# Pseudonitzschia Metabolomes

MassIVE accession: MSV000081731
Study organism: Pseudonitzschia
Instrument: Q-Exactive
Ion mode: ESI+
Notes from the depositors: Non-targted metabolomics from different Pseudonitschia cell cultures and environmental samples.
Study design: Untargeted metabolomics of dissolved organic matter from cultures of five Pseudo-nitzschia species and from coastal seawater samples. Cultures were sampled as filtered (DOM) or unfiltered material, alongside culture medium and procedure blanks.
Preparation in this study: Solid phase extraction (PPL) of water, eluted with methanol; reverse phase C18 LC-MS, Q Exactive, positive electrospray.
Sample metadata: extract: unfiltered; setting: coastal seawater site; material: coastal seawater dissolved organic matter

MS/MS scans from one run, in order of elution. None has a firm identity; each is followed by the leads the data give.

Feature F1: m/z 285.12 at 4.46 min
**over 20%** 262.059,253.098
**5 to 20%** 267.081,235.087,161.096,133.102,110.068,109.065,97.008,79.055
Low-mass fragments fit 133.102 C10H13+, 109.065 C7H9O+, 79.055 C6H7+.

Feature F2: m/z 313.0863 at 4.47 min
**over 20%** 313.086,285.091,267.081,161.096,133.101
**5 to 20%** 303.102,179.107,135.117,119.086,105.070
Low-mass fragments fit 135.117 C10H15+, 133.101 C10H13+, 119.086 C9H11+, 105.070 C8H9+.

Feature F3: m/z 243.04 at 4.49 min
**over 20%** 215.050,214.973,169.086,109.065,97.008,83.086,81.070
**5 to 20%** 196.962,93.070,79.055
Low-mass fragments fit 109.065 C7H9O+, 93.070 C7H9+, 83.086 C6H11+, 79.055 C6H7+.

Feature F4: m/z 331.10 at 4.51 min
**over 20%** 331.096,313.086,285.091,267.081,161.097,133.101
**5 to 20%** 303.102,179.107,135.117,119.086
Low-mass fragments fit 135.117 C10H15+, 133.101 C10H13+, 119.086 C9H11+.

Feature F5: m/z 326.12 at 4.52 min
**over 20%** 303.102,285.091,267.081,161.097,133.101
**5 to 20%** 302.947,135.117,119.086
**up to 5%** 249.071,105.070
Low-mass fragments fit 135.117 C10H15+, 133.101 C10H13+, 119.086 C9H11+.

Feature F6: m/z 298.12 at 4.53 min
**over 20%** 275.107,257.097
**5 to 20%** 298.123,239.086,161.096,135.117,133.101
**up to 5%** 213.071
Low-mass fragments fit 135.117 C10H15+, 133.101 C10H13+.

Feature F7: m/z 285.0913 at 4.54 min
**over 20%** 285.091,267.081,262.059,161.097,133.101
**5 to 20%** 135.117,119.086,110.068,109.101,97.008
Low-mass fragments fit 135.117 C10H15+, 133.101 C10H13+, 119.086 C9H11+, 109.101 C8H13+.

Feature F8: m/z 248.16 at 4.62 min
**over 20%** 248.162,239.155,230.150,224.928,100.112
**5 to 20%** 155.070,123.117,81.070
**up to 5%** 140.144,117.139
Low-mass fragments fit 100.112 C6H14N+, 81.070 C6H9+.

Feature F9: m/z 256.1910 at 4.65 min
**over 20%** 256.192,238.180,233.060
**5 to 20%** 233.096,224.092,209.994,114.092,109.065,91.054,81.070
Low-mass fragments fit 114.092 C6H12NO+, 109.065 C7H9O+, 81.070 C6H9+.

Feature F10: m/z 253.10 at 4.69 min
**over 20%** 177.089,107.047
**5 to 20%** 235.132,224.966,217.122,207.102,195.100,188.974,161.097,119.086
Low-mass fragments fit 119.086 C9H11+.

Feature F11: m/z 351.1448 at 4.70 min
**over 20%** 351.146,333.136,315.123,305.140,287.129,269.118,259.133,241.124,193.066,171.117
Low-mass fragments fit 171.117 C13H15+.

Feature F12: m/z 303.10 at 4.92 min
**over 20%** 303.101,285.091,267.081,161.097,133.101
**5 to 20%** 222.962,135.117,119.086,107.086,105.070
Low-mass fragments fit 135.117 C10H15+, 133.101 C10H13+, 119.086 C9H11+, 107.086 C8H11+, 105.070 C8H9+.

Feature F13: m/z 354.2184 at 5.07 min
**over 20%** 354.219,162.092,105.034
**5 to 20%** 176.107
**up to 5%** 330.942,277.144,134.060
Unknown.

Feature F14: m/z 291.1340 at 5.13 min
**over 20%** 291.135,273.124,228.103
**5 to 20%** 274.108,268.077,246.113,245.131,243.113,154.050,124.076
Low-mass fragments fit 154.050 C7H8NO3+, 124.076 C7H10NO+.

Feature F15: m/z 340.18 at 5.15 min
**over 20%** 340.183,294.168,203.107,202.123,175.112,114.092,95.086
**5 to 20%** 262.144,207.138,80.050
Likely calcium adduct ion: CaC16H30NO4+. Estimated probability 0.54.
